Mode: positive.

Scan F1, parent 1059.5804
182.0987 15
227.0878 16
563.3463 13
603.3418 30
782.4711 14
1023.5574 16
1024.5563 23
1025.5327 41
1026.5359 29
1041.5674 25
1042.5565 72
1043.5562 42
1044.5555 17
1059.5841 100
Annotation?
Precursor loses H2O to 1041.5674, 2 H2O to 1023.5574. RT 268 s.

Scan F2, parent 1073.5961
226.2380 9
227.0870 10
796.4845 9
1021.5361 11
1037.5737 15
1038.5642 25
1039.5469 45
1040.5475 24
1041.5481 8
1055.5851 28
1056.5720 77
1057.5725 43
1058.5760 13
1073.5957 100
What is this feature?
Precursor loses H2O to 1055.5851, 2 H2O to 1037.5737. RT 272 s.

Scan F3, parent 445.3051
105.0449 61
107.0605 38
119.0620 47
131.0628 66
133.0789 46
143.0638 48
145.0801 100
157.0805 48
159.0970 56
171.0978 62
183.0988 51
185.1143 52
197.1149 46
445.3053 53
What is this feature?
Low-mass fragments fit 107.0605 C6H7N2+, 105.0449 C6H5N2+. RT 283 s.

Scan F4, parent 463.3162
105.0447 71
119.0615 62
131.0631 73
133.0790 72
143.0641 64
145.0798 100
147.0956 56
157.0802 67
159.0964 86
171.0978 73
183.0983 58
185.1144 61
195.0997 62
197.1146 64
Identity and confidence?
Low-mass fragments fit 105.0447 C6H5N2+. RT 292 s.

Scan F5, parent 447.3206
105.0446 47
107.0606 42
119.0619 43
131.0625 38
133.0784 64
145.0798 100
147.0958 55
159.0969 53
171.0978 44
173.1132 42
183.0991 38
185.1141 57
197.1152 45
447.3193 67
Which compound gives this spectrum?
Low-mass fragments fit 107.0606 C6H7N2+, 105.0446 C6H5N2+. RT 320 s.

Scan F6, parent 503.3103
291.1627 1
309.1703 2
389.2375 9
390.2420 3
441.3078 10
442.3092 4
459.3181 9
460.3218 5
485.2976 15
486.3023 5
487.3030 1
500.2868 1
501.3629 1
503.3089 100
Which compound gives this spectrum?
Tentative composition C26H44N2NaO6+. Estimated probability 0.61. RT 342 s.
Assigned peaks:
  309.1703 = C17H25O5+ (loss of C9H19N2NaO)
  441.3078 = C25H42N2NaO3+ (loss of CH2O3)
  459.3181 = C25H44N2NaO4+ (loss of CO2)
  485.2976 = C26H42N2NaO5+ (loss of H2O)
  503.3089 = C26H44N2NaO6+ (precursor)

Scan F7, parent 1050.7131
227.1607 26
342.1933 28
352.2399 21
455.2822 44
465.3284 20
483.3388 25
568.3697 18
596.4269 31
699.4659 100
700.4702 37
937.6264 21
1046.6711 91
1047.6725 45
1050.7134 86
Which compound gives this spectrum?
Not annotated. RT 378 s.

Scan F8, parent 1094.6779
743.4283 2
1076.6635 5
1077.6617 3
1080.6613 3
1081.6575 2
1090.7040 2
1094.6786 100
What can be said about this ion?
Tentative composition C58H92N7O13+. Estimated probability 0.71. RT 389 s.
Assigned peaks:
  743.4283 = C44H59N2O8+
  1076.6635 = C58H90N7O12+ (loss of H2O)
  1080.6613 = C57H90N7O13+ (loss of CH2)
  1094.6786 = C58H92N7O13+ (precursor)
Structure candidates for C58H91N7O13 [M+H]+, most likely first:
  0.17 CNCC(CC(c1c[nH]cn1)C1NC(=O)C2(CCCC2)C1CC1C(O)C(OC2OCC(O)C(O)C2O)C(C)(CO)C2CCC3(C)C(CC=C4C5CC(C)(CO)CCC5(C(=O)O)C(CO)C(Cc5cnc[nH]5)C43C)C12C)C(N)O
  0.04 CCC(C)C1NC(=O)C(NC(=O)C(CC(C)C)N(C)C(=O)C2CCCN2C(=O)C(C)C)C(C)OC(=O)C(Cc2ccc(C)cc2)N(C)C(=O)C2CCCN2C(=O)C(CC(C)C)NC(=O)C(C)C(=O)C(C(C)C)OC(=O)CC1O
  0.79 other

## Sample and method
Organism or sample type: Bacillus sp.
Mass spectrometer: impact HD
Study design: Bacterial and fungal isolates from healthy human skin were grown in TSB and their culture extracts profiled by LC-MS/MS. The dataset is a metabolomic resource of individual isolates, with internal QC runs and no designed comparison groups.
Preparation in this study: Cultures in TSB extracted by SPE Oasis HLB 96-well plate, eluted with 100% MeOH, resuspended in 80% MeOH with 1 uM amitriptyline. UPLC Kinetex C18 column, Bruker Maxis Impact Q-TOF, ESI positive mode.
Sample: extract: SPE HLB, 100% MeOH elution; material: culture extract of skin isolate; medium: TSB; setting: human skin isolate
Study: Human Skin Microbiome Isolates
Keywords: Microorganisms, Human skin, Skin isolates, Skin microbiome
